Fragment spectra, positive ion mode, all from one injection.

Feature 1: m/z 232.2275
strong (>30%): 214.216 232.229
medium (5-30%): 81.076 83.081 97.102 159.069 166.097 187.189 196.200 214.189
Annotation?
Tentative formulas, best first: C13H30NO2+, score 0.37. Mass differences fit H2O to 214.216. RT = 181 s

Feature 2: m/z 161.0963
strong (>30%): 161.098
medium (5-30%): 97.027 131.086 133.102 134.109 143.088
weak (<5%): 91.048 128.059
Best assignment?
Mass differences fit CH2O to 131.086. Low-mass fragments fit 131.086 C10H11+. RT = 181 s

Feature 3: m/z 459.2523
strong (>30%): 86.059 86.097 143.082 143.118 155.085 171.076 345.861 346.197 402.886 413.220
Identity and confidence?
Low-mass fragments fit 155.085 C12H11+, 143.118 C7H15N2O+, 86.097 C5H12N+, 86.059 C4H8NO+. RT = 137 s

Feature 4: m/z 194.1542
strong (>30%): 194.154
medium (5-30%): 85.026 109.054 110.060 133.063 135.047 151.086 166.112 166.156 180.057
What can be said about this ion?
Tentative composition C12H20NO+. RT = 184 s

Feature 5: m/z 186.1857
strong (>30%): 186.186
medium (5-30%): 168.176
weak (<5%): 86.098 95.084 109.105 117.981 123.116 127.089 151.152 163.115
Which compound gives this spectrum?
Tentative composition C11H24NO+. RT = 173 s

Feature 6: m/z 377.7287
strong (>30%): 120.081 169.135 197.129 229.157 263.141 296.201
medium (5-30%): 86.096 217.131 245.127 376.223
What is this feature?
Low-mass fragments fit 120.081 C8H10N+, 86.096 C5H12N+. RT = 166 s

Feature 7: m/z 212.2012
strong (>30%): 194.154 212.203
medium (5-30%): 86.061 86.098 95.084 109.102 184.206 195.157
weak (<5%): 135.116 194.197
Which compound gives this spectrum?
Mass differences fit CO to 184.206. Low-mass fragments fit 109.102 C8H13+. RT = 185 s

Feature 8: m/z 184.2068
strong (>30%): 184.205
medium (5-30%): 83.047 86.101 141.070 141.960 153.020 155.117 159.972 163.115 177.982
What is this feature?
No annotation. RT = 185 s

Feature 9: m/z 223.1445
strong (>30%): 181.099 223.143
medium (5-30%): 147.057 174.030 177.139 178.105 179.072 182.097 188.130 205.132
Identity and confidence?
Tentative composition C12H19N2O2+. RT = 180 s

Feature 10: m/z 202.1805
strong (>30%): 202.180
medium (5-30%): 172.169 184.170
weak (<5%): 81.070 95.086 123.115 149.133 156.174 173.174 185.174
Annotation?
A weak lead: SPB 11:1;O2, C11H23NO2, [M+H]+. RT = 168 s.
Annotated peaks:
- 81.070 C6H9+
- 95.086 C7H11+
- 149.133 C11H17+ (loss of 2 H2O + NH3)
- 156.174 C10H22N+ (loss of CH2O2)
- 172.169 C10H22NO+ (loss of CH2O)
- 184.170 C11H22NO+ (loss of H2O)
- 202.180 C11H24NO2+ precursor

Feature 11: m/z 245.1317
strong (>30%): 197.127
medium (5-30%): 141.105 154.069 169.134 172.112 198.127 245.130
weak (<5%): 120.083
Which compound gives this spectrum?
Tentative formulas, best first: C11H21N2O2S+, score 0.44. Mass differences fit CH4S to 197.127. Low-mass fragments fit 169.134 C9H17N2O+. RT = 160 s

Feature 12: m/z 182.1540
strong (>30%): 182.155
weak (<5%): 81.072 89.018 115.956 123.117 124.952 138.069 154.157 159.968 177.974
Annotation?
Tentative composition C11H20NO+. RT = 180 s

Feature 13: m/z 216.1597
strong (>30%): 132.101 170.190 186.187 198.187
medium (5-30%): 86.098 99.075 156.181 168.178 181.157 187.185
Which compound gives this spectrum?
Ion C11H22NO3+, likely [M+H]+ of C11H21NO3; structure open. RT = 176 s

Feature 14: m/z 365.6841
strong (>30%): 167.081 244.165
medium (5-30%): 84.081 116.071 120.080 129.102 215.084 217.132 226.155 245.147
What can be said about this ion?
Low-mass fragments fit 129.102 C6H13N2O+, 116.071 C5H10NO2+, 84.081 C5H10N+. RT = 155 s

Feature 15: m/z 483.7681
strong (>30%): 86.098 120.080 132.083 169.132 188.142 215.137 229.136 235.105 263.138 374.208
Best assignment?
Low-mass fragments fit 120.080 C8H10N+. RT = 175 s

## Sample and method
Organism listed for the study: Homo sapiens
Mass spectrometer: maXis
Preparation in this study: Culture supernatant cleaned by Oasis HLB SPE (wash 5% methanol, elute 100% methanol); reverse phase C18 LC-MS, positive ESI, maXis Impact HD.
Sample metadata: method: C18 reverse phase, positive ESI, maXis Impact HD; extract: SPE, 100% methanol elution; setting: anaerobic; strain: Prevotella histicola F0411; material: culture supernatant; medium: reinforced clostridial medium
Study: HMP cultures full set
MassIVE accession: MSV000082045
